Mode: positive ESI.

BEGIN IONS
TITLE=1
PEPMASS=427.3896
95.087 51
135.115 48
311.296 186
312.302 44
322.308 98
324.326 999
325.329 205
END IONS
Tentative composition C25H51N2O3+. tR 6.9 min.
Peak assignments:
311.296: C20H39O2+ (loss of C5H12N2O)
324.326: C21H42NO+ (loss of C4H9NO2)
Ranked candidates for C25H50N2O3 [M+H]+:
carboxymethyl-dimethyl-[3-(octadecanoylamino)propyl]azanium, CCCCCCCCCCCCCCCCCC(=O)NCCC[N+](C)(C)CC(=O)[O-] 0.46
something else 0.54

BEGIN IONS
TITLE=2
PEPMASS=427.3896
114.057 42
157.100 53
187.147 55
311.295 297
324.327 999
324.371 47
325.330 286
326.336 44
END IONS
Ion C25H51N2O3+, likely [M+H]+ of C25H50N2O3; structure open. This scan alone may not settle the call. tR 6.9 min.
Peak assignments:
187.147: C14H19+
311.295: C20H39O2+ (loss of C5H12N2O)
324.327: C21H42NO+ (loss of C4H9NO2)
Ranked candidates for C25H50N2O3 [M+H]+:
carboxymethyl-dimethyl-[3-(octadecanoylamino)propyl]azanium, CCCCCCCCCCCCCCCCCC(=O)NCCC[N+](C)(C)CC(=O)[O-] 0.36
CC(C)CCCCCCCCCCCCCCC(=O)NCCC[N+](C)(C)CC(=O)[O-] 0.09
something else 0.55

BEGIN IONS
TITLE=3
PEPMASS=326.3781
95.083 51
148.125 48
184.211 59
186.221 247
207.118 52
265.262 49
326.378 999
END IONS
Tentatively Didecyl-dimethylammonium, CCCCCCCCCC[N+](C)(C)CCCCCCCCCC or a related isomer (C22H48N, [M]+). tR 7.0 min.

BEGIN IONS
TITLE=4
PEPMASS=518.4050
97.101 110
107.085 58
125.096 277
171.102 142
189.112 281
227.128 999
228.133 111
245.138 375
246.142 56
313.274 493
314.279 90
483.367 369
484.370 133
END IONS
Tentative composition C28H56NO7+. tR 7.7 min.
Peak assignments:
97.101: C7H13+
107.085: C8H11+
125.096: C8H13O+
171.102: C9H15O3+
189.112: C9H17O4+
227.128: C12H19O4+
245.138: C12H21O5+
313.274: C19H37O3+
483.367: C28H51O6+ (loss of H2O + NH3)

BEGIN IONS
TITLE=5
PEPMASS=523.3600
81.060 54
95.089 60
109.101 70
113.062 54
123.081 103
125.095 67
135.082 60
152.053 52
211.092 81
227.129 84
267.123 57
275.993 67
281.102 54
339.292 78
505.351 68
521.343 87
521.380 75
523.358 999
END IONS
Composition C28H52NaO7+; not identified further. This scan alone may not settle the call. tR 7.8 min.

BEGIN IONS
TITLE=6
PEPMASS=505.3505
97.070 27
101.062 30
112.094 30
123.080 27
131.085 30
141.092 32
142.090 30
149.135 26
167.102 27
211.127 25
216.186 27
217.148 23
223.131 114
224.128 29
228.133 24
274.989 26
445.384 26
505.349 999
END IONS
Tentative composition C28H50NaO6+. This scan alone may not settle the call. tR 8.0 min.

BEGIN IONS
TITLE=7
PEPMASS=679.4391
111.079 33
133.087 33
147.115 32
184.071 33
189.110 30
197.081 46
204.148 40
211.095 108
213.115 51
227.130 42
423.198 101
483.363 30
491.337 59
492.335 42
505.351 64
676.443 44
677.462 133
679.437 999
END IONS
Composition C36H64NaO10+; not identified further. Class: Glycerolipids. Another ion of the same compound would help confirm this. tR 8.0 min.
Peak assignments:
197.081: C10H13O4+
211.095: C9H16NaO4+
423.198: C20H32NaO8+
679.437: C36H64NaO10+ (precursor)

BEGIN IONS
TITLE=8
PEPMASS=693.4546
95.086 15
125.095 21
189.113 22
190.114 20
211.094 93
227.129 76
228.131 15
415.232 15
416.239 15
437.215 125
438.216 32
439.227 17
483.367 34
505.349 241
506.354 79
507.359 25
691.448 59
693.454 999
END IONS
Tentative composition C37H66NaO10+. tR 8.1 min.
Peak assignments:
95.086: C7H11+
125.095: C6H14NaO+
189.113: C9H17O4+
211.094: C9H16NaO4+
227.129: C12H19O4+
437.215: C21H34NaO8+
505.349: C28H50NaO6+ (loss of C9H16O4)

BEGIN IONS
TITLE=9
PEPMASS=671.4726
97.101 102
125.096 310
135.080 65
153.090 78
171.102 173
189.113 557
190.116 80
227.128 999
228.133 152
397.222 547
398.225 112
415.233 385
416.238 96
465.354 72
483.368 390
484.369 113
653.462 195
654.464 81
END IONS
Tentative composition C37H67O10+. tR 8.1 min.
Peak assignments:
97.101: C7H13+
125.096: C8H13O+
135.080: C9H11O+
153.090: C9H13O2+
171.102: C9H15O3+
189.113: C9H17O4+
227.128: C12H19O4+
397.222: C21H33O7+
415.233: C21H35O8+
483.368: C28H51O6+ (loss of C9H16O4)
653.462: C37H65O9+ (loss of H2O)

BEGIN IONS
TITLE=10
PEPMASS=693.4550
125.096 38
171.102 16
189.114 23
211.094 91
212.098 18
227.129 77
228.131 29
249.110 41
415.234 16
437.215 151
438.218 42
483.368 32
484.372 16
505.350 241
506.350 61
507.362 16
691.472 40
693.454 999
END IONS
Tentative composition C37H66NaO10+. tR 8.2 min.
Peak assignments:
125.096: C8H13O+
171.102: C9H15O3+
211.094: C9H16NaO4+
227.129: C12H19O4+
249.110: C12H18NaO4+
415.234: C21H35O8+
437.215: C21H34NaO8+
693.454: C37H66NaO10+ (precursor)

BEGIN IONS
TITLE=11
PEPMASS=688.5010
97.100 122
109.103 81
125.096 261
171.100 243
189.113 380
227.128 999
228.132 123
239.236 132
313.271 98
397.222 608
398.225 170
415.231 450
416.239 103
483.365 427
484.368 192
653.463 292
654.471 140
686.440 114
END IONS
Tentative composition C37H70NO10+. tR 8.2 min.
Peak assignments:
97.100: C7H13+
125.096: C8H13O+
189.113: C9H17O4+
227.128: C12H19O4+
239.236: C16H31O+
415.231: C21H35O8+
416.239: C21H36O8+•
483.365: C28H51O6+
653.463: C37H65O9+ (loss of H2O + NH3)
654.471: C37H66O9+•

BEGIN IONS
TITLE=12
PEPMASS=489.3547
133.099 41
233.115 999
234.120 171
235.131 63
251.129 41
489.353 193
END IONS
Ion C28H50NaO5+, likely [M+Na]+ of C28H50O5; structure open. This scan alone may not settle the call. tR 8.3 min.
Peak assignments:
233.115: C12H18NaO3+
235.131: C12H20NaO3+
251.129: C14H19O4+
489.353: C28H50NaO5+ (precursor)

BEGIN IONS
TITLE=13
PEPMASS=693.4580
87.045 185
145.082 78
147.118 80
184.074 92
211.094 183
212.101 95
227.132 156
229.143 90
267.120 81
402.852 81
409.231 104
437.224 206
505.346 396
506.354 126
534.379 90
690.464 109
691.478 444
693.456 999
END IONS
Small ions: 147.118 C11H15+. tR 8.3 min.

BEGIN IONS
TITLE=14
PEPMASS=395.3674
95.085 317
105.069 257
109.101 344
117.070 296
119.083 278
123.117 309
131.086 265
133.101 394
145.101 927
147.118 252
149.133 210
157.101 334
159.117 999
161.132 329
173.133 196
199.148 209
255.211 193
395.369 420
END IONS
Tentative composition C29H47+. Class: Steroids and steroid derivatives. tR 8.4 min.
Peak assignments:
95.085: C7H11+
105.069: C8H9+
109.101: C8H13+
117.070: C9H9+
123.117: C9H15+
131.086: C10H11+
133.101: C10H13+
145.101: C11H13+
147.118: C11H15+
149.133: C11H17+
157.101: C12H13+
159.117: C12H15+
161.132: C12H17+
173.133: C13H17+
199.148: C15H19+ (loss of C14H28)
255.211: C19H27+ (loss of C10H20)
395.369: C29H47+ (precursor)
Ranked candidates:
Ikshusterol, CCC(CCC(C)C1CCC2C3C(O)C=C4CC(O)CCC4(C)C3CCC12C)C(C)C as [M+H-2H2O]+ 0.19
Stigmast-4-ene-3,6-diol, CCC(CCC(C)C1CCC2C3CC(O)C4=CC(O)CCC4(C)C3CCC12C)C(C)C as [M+H-2H2O]+ 0.04
CCC(CCC(C)C1CCC2C3C=CC4=CC=CCC4(C)C3CCC12C)C(C)C as [M+H]+ 0.04
something else 0.73

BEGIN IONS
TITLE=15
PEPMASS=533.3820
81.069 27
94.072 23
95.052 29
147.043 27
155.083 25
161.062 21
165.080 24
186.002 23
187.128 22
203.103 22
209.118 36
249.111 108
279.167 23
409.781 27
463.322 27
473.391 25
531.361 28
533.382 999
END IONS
Composition C30H54NaO6+; not identified further. Another ion of the same compound would help confirm this. tR 8.4 min.

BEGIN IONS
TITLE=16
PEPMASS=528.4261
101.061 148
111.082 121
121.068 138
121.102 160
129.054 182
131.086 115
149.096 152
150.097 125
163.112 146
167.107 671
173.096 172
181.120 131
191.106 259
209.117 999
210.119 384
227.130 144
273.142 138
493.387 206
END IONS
Tentative composition C30H58NO6+. This scan alone may not settle the call. tR 8.4 min.
Peak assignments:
121.102: C9H13+
129.054: C6H9O3+
131.086: C10H11+
149.096: C10H13O+
163.112: C11H15O+
167.107: C10H15O2+
173.096: C12H13O+
191.106: C12H15O2+
209.117: C12H17O3+
227.130: C15H17NO+•
493.387: C30H53O5+ (loss of H2O + NH3)

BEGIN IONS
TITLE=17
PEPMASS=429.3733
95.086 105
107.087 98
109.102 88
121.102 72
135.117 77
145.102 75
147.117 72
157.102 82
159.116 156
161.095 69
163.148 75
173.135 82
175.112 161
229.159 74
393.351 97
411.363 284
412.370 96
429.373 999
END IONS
Tentatively CCC(CCC(C)C1CCC2C3C(=O)C=C4CC(O)CCC4(C)C3CCC12C)C(C)C or a related isomer (C29H48O2, [M+H]+). Class: Steroids and steroid derivatives. tR 8.5 min.
Peak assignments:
95.086: C7H11+
107.087: C8H11+
109.102: C8H13+
121.102: C9H13+
135.117: C10H15+
145.102: C11H13+
147.117: C11H15+
157.102: C12H13+
159.116: C12H15+
161.095: C11H13O+
163.148: C12H19+
175.112: C12H15O+
229.159: C16H21O+
393.351: C29H45+ (loss of 2 H2O)
411.363: C29H47O+ (loss of H2O)
429.373: C29H49O2+ (precursor)
Ranked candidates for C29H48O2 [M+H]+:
CCC(CCC(C)C1CCC2C3C(=O)C=C4CC(O)CCC4(C)C3CCC12C)C(C)C 0.24
6alpha-hydroxystigmast-4-en-3-one, CCC(CCC(C)C1CCC2C3CC(O)C4=CC(=O)CCC4(C)C3CCC12C)C(C)C 0.10
CCC(CCC(C)C1CCC2C3C(C=O)=C4CC(O)CCC4(C)C3CCC12C)C(C)C 0.05
something else 0.61

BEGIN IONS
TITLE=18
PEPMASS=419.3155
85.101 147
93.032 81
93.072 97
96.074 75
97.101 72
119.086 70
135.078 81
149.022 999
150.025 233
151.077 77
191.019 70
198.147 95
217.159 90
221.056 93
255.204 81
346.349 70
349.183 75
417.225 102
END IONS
Ion C26H43O4+, likely [M+H]+ of C26H42O4; structure open. Class: Benzene and substituted derivatives. tR 8.6 min.
Peak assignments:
85.101: C6H13+
97.101: C7H13+
119.086: C9H11+
149.022: C8H5O3+
217.159: C15H21O+

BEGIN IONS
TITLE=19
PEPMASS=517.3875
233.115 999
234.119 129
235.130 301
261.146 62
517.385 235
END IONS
Ion C30H54NaO5+, likely [M+Na]+ of C30H54O5; structure open. tR 8.7 min.
Peak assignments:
233.115: C12H18NaO3+
235.130: C12H20NaO3+
261.146: C14H22NaO3+
517.385: C30H54NaO5+ (precursor)

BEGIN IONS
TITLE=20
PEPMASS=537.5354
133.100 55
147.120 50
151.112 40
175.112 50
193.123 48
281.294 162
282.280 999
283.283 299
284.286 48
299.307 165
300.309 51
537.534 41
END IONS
Tentatively N-[2-(hexadecanoylamino)ethyl]hexadecanamide, CCCCCCCCCCCCCCCC(=O)NCCNC(=O)CCCCCCCCCCCCCCC or a related isomer (C34H68N2O2, [M+H]+). Class: Fatty Acyls. tR 8.7 min.
Peak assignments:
133.100: C10H13+
151.112: C10H15O+
175.112: C12H15O+
193.123: C12H17O2+
281.294: C18H37N2+
282.280: C18H36NO+
299.307: C18H39N2O+
537.534: C34H69N2O2+ (precursor)
Ranked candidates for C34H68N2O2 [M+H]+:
N-[2-(hexadecanoylamino)ethyl]hexadecanamide, CCCCCCCCCCCCCCCC(=O)NCCNC(=O)CCCCCCCCCCCCCCC 0.63
something else 0.37

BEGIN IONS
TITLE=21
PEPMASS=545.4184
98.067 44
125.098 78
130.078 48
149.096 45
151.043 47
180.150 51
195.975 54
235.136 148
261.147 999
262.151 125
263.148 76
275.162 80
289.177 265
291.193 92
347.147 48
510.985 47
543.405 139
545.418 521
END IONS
Tentative composition C32H58NaO5+. This scan alone may not settle the call. tR 8.8 min.
Peak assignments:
149.096: C10H13O+
275.162: C15H24NaO3+
289.177: C16H26NaO3+
291.193: C16H28NaO3+
545.418: C32H58NaO5+ (precursor)

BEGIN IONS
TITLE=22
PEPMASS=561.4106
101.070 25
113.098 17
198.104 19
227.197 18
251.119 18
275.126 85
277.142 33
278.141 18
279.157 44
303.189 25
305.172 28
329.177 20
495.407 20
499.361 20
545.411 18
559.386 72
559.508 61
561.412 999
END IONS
Tentative composition C32H58NaO6+. Another ion of the same compound would help confirm this. tR 8.9 min.

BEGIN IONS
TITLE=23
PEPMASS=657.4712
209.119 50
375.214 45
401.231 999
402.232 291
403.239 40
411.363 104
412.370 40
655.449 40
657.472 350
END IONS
Ion C38H66NaO7+, likely [M+Na]+ of C38H66O7; structure open. This scan alone may not settle the call. tR 8.9 min.
Peak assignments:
209.119: C12H17O3+
375.214: C20H32NaO5+
401.231: C22H34NaO5+
411.363: C29H47O+
657.472: C38H66NaO7+ (precursor)

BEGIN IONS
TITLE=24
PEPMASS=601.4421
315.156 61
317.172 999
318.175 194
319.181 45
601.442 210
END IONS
Tentative composition C37H61O6+. This scan alone may not settle the call. tR 9.0 min.

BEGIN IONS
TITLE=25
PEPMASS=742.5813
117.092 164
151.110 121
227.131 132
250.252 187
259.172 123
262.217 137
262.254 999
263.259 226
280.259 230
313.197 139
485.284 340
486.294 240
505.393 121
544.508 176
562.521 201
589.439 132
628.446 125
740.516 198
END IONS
Tentatively the lipid HexCer 36:2;O3 (C42H79NO9, [M+H]+). tR 9.0 min.
Peak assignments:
117.092: C6H13O2+
227.131: C15H17NO+•
250.252: C17H32N+
262.217: C17H28NO+
262.254: C18H32N+
313.197: C24H25+
544.508: C36H66NO2+ (loss of C6H14O7)
562.521: C36H68NO3+ (loss of C6H12O6)
628.446: C34H62NO9+ (loss of C8H18)

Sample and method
Sample origin: Homo sapiens
Instrument: maXis
Study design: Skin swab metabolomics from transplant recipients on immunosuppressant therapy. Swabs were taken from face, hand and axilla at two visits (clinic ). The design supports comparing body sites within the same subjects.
Time: lab visit
Treatment: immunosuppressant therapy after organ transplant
Side: Right
Extract: methanol 100%
Material: hand skin swab
Clinical group: transplant recipients, chronic illness
Method: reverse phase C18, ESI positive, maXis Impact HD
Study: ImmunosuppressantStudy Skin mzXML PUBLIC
